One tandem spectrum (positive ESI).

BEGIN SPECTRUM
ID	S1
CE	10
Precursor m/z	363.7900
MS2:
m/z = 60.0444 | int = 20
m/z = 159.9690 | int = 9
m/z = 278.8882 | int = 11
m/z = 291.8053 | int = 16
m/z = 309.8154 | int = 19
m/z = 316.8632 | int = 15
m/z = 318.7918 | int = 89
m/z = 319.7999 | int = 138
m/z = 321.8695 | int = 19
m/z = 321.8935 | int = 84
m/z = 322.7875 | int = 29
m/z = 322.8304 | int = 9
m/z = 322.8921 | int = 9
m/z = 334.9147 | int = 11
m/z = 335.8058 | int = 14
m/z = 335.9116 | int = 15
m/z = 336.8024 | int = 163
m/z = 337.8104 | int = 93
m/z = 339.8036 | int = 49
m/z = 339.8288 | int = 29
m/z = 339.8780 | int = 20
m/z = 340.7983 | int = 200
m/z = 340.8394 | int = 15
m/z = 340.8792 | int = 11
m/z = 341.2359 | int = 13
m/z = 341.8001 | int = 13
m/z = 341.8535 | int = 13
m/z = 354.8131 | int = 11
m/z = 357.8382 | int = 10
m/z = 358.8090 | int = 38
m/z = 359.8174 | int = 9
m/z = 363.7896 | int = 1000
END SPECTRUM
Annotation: Reads as inorganic or metal-containing ion.

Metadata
Study organism: Homo sapiens
Data set: Recurrent unidentified spectra of human plasma (consensus spectra)
